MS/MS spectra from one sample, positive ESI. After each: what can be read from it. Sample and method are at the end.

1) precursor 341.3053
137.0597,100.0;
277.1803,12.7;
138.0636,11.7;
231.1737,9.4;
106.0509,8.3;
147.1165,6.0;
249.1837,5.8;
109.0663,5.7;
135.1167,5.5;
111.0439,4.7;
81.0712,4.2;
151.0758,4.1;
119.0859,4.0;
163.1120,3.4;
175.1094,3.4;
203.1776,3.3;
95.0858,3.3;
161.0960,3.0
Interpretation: Tentative formulas, best first: C21H41O3+ (score 0.63, explains 53%). Under C21H41O3+: main product ions: 147.1165 C11H15+, 135.1167 C10H15+, 119.0859 C9H11+, 111.0439 C6H7O2+. Eluted at 7.2 min.

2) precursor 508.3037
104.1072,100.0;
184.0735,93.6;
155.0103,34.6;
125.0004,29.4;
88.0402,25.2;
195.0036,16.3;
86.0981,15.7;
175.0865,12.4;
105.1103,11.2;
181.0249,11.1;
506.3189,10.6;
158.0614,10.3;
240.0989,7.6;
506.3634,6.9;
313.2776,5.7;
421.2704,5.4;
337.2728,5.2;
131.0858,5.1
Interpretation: Tentative composition C24H47NO8P+. Another ion of the same compound would help confirm this. Estimated probability 0.87. Eluted at 7.3 min.
Peak formulas, by exact mass: 421.2704 = C21H42O6P+ (C3H5NO2 lost); 337.2728 = C21H37O3+ (C3H10NO5P lost); 240.0989 = C8H19NO5P+; 184.0735 = C5H15NO4P+; 155.0103 = C3H8O5P+; 131.0858 = C10H11+; 125.0004 = C2H6O4P+; 104.1072 = C5H14NO+; 88.0402 = C3H6NO2+

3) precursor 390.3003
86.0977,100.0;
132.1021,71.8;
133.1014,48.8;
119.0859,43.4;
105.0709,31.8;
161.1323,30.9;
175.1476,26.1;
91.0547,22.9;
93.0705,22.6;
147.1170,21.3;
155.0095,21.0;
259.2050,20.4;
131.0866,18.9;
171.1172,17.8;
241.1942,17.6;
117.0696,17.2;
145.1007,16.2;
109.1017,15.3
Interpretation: Probably FA 18:4 amide of leucine, C24H39NO3, as [M+H]+. Estimated probability 0.72. Eluted at 7.4 min.
Peak formulas, by exact mass: 259.2050 = C18H27O+ (C6H13NO2 lost); 175.1476 = C13H19+; 171.1172 = C13H15+; 161.1323 = C12H17+; 147.1170 = C11H15+; 145.1007 = C11H13+; 133.1014 = C10H13+; 132.1021 = C6H14NO2+; 131.0866 = C10H11+; 119.0859 = C9H11+; 117.0696 = C9H9+; 109.1017 = C8H13+; 105.0709 = C8H9+; 93.0705 = C7H9+; 91.0547 = C7H7+

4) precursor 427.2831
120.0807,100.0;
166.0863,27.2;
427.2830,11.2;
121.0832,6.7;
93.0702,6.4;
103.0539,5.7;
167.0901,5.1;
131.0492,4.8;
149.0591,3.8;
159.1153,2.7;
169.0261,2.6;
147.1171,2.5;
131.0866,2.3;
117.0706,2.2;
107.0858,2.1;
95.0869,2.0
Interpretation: By mass alone: 120.0807 C8H10N+, 103.0539 C8H7+, 93.0702 C7H9+. Commonly read as 120.0807 (phenylalanine immonium), though other structures fit. Eluted at 7.7 min.

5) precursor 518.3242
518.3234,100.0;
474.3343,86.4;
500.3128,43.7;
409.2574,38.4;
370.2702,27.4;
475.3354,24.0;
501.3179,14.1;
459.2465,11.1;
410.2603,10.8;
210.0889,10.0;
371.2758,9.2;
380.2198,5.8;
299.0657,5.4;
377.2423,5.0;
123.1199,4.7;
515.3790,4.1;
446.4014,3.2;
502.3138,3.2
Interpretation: Precursor loses H2O to 500.3128, CO2 to 474.3343. Eluted at 8.6 min.

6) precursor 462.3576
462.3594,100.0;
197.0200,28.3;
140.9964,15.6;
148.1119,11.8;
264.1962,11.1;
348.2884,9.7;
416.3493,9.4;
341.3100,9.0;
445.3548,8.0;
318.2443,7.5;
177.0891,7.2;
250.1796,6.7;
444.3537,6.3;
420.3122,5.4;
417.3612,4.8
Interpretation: Tentative composition C28H48NO4+. Eluted at 8.7 min.

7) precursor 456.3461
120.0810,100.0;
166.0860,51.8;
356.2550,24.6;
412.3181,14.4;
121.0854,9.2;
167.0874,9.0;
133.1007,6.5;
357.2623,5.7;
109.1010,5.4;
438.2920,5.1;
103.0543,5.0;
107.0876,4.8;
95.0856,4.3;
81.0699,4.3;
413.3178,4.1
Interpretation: Tentatively the lipid FA 20:2 amide of phenylalanine (C29H45NO3, [M+H]+). Estimated probability 0.63. Eluted at 8.8 min.
Peak formulas, by exact mass: 166.0860 = C9H12NO2+; 133.1007 = C10H13+; 120.0810 = C8H10N+; 109.1010 = C8H13+; 103.0543 = C8H7+; 95.0856 = C7H11+; 81.0699 = C6H9+

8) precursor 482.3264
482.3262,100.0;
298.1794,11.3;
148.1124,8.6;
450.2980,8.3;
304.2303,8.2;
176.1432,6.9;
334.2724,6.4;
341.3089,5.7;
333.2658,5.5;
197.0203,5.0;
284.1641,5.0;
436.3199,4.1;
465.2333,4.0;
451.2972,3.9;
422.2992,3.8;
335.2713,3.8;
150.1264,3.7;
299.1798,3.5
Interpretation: Precursor loses C2H8NO4P to 341.3089. By mass alone: 148.1124 C10H14N+. Eluted at 8.9 min.

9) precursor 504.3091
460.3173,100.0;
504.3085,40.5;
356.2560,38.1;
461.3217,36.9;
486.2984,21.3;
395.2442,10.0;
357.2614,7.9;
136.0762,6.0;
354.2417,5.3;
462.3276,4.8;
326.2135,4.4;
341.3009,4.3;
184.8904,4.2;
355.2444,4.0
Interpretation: Precursor loses H2O to 486.2984. By mass alone: 136.0762 C8H10NO+. Eluted at 8.9 min.

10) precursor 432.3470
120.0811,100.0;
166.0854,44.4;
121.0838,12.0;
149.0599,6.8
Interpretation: [M+H]+ of C27H45NO3; probably N-Stearoyl phenylalanine, CCCCCCCCCCCCCCCCCC(=O)NC(Cc1ccccc1)C(=O)O or a near isomer. Class: Carboxylic acids and derivatives. Estimated probability 0.81. Eluted at 8.9 min.
Peak formulas, by exact mass: 166.0854 = C9H12NO2+; 149.0599 = C9H9O2+; 120.0811 = C8H10N+
Structure candidates for C27H45NO3 [M+H]+, most likely first: N-Stearoyl phenylalanine, CCCCCCCCCCCCCCCCCC(=O)NC(Cc1ccccc1)C(=O)O (81%); other (19%)

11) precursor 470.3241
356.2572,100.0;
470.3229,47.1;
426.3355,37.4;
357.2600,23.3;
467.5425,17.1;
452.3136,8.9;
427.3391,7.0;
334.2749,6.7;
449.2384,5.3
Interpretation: Precursor loses CO2 to 426.3355. Tentative formulas, best first: C22H49NO7P+ (score 0.74, explains 61%). Top candidate: [M+H]+ of C22H48NO7P. Under C22H49NO7P+: fragment formulas: 452.3136 C22H47NO6P+, 426.3355 C21H49NO5P+, 356.2572 C16H39NO5P+, 334.2749 C21H36NO2+. Eluted at 9.0 min.

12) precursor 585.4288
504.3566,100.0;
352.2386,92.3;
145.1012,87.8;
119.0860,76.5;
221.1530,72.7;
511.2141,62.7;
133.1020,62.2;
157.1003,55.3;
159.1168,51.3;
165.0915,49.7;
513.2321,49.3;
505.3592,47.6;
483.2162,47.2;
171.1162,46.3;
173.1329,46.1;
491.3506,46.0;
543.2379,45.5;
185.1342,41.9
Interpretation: Tentative composition C40H57O3+. Estimated probability 0.55. Eluted at 9.3 min.
Peak formulas, by exact mass: 491.3506 = C33H47O3+ (C7H10 lost); 352.2386 = C24H32O2+•; 221.1530 = C14H21O2+; 173.1329 = C13H17+; 171.1162 = C13H15+; 165.0915 = C10H13O2+; 159.1168 = C12H15+; 157.1003 = C12H13+; 145.1012 = C11H13+; 133.1020 = C10H13+; 119.0860 = C9H11+
Structure candidates for C40H56O3 [M+H]+, most likely first: Antheraxanthin, CC(C=CC=C(C)C=CC1=C(C)CC(O)CC1(C)C)=CC=CC=C(C)C=CC=C(C)C=CC12OC1(C)CC(O)CC2(C)C (14%); capsanthin, CC(C=CC=C(C)C=CC(=O)C1(C)CC(O)CC1(C)C)=CC=CC=C(C)C=CC=C(C)C=CC1=C(C)CC(O)CC1(C)C (8%); Flavoxanthin, CC(C=CC=C(C)C=CC1C(C)=CC(O)CC1(C)C)=CC=CC=C(C)C=CC=C(C)C1C=C2C(C)(C)CC(O)CC2(C)O1 (4%); other (74%)

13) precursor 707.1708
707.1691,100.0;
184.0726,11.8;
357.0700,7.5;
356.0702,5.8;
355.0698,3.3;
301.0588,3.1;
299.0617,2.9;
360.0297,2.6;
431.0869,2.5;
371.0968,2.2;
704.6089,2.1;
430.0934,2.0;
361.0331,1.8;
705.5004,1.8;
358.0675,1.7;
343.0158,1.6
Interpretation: Reads as siloxane background ion. A better scan would help confirm this. Estimated probability 0.93. Eluted at 9.8 min.

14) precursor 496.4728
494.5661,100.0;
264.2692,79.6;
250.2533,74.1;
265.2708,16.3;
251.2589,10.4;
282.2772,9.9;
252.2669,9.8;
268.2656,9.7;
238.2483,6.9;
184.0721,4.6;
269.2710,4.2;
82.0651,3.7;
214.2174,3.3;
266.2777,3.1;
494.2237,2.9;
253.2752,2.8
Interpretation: Ion formula C31H62NO3+; adduct and structure open. Estimated probability 1.00. Eluted at 10.1 min.
Peak formulas, by exact mass: 264.2692 = C18H34N+; 250.2533 = C17H32N+

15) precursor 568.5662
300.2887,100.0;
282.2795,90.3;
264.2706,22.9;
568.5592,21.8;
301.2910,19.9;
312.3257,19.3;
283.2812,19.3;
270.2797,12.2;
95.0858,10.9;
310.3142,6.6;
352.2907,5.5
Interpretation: Ion formula C36H74NO3+; adduct and structure open. Eluted at 10.2 min.

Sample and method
Source: Kyphosus vaigiensis
MS platform: maXis
Preparation in this study: Gut section extracts analysed by untargeted LC-MS/MS on a maXis qTOF instrument; extraction blanks included.
Study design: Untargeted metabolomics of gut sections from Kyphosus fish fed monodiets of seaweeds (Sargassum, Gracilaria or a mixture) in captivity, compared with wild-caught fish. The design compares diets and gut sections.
This injection: material: gut (foregut or midgut); treatment: Sargassum diet; setting: farmed
Title: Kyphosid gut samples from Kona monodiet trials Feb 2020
Keywords: fish, seaweed, digestion, metabolomics
